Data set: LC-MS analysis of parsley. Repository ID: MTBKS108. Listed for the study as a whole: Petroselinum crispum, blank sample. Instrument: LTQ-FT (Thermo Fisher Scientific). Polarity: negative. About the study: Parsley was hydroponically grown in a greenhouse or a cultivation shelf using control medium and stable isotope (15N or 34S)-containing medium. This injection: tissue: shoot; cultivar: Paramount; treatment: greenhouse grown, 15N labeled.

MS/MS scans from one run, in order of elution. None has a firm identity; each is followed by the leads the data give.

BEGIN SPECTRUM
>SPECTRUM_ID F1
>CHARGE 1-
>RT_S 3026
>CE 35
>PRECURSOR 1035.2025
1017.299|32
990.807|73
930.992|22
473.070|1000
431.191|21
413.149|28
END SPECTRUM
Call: Tentative composition C48H43O26-. A better scan would help confirm this.

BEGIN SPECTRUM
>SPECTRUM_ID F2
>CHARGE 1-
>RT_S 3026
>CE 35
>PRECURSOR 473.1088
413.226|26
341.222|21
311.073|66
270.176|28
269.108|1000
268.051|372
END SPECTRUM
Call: Tentative composition C23H21O11-. Possibly formed in the source. Some main peaks are unassigned, so the spectrum may be mixed.

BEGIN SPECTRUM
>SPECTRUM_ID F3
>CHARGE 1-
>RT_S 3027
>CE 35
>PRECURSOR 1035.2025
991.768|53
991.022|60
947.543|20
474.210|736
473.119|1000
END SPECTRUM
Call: Tentative composition C48H43O26-.

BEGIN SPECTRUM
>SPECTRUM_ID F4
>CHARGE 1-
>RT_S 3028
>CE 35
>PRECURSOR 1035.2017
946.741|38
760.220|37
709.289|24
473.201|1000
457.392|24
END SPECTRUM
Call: Tentative composition C48H43O26-. A better scan would help confirm this.

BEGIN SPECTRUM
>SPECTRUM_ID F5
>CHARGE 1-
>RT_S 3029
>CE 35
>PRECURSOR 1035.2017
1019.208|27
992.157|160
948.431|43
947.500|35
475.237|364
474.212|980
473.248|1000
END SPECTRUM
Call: Tentative composition C48H43O26-. A better scan would help confirm this.

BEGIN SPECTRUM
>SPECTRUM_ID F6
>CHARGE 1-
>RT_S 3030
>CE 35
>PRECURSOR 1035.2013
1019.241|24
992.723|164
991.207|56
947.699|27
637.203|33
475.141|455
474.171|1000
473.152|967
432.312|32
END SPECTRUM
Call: Tentative composition C48H43O26-. A better scan would help confirm this.

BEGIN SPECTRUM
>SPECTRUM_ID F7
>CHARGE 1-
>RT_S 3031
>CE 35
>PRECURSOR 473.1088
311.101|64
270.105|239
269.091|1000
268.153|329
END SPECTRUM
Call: Tentative composition C23H21O11-. Possibly formed in the source. Some main peaks are unassigned, so the spectrum may be mixed.

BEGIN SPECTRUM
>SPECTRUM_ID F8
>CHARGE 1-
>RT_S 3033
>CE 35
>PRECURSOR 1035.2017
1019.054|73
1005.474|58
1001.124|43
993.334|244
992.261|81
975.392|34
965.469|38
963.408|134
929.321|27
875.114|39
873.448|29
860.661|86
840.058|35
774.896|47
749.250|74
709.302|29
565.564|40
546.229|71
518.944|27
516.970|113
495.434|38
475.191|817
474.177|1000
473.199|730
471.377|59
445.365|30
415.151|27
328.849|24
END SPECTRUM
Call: Tentative composition C48H43O26-. A better scan would help confirm this.

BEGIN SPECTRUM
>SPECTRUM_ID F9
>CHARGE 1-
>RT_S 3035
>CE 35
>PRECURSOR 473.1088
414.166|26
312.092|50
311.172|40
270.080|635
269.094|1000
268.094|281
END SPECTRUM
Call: Tentative composition C23H21O11-. Possibly formed in the source. Some main peaks are unassigned, so the spectrum may be mixed.

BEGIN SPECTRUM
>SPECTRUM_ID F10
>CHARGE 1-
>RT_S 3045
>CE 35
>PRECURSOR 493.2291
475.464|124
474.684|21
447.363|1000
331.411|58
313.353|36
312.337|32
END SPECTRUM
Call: Tentative composition C22H37O12-. Another ion of the same compound would help confirm this. Some main peaks are unassigned, so the spectrum may be mixed.

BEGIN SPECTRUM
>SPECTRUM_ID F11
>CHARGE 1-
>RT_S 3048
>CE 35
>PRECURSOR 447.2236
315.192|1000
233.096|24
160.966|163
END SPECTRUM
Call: Tentative composition C21H35O10-. A better scan would help confirm this. Some main peaks are unassigned, so the spectrum may be mixed.

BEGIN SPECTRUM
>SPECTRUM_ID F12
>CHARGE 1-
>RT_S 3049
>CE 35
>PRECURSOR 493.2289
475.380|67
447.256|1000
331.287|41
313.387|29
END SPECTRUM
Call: Tentative composition C22H37O12-. Another ion of the same compound would help confirm this. Some main peaks are unassigned, so the spectrum may be mixed.

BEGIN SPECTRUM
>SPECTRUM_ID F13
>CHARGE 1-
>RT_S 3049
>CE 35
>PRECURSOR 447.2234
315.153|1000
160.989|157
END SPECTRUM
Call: Tentative composition C21H35O10-. A better scan would help confirm this. Some main peaks are unassigned, so the spectrum may be mixed.

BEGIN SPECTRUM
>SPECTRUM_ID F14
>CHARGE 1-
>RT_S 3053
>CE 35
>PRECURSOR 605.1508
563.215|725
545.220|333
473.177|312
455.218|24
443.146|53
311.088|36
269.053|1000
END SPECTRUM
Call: Tentative composition C28H29O15-.

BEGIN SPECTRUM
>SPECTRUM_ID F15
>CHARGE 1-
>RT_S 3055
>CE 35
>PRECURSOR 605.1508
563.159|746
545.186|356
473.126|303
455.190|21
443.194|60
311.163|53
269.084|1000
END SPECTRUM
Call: Tentative composition C28H29O15-. A better scan would help confirm this.

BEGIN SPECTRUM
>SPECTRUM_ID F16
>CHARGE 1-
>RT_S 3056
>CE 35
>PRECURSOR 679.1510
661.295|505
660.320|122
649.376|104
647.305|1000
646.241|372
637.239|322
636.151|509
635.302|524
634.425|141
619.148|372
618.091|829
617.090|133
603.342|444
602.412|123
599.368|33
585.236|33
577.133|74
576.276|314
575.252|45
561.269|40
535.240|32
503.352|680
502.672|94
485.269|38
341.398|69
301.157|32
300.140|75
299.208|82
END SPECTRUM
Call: Tentative composition C30H31O18-. A better scan would help confirm this. Some main peaks are unassigned, so the spectrum may be mixed.

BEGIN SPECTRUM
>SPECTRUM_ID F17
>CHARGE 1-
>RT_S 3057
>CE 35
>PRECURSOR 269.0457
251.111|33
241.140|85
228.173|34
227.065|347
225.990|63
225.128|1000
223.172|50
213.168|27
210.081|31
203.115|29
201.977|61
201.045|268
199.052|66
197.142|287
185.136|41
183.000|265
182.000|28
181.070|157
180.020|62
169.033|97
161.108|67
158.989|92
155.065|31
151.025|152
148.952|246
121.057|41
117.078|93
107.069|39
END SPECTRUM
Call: Tentative composition C15H9O5-. A better scan would help confirm this.

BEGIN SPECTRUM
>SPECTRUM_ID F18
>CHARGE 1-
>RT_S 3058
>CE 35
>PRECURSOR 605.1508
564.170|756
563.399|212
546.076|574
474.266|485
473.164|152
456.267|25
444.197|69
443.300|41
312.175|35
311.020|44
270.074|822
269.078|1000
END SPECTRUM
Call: Tentative composition C28H29O15-. A better scan would help confirm this. Some main peaks are unassigned, so the spectrum may be mixed.

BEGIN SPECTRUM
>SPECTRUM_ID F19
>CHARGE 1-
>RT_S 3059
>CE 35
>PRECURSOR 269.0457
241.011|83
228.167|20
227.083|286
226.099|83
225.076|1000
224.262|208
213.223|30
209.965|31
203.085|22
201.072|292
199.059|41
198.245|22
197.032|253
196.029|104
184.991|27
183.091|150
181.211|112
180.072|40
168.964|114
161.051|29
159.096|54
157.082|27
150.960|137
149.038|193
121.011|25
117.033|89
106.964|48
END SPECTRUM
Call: Tentative composition C15H9O5-. A better scan would help confirm this.
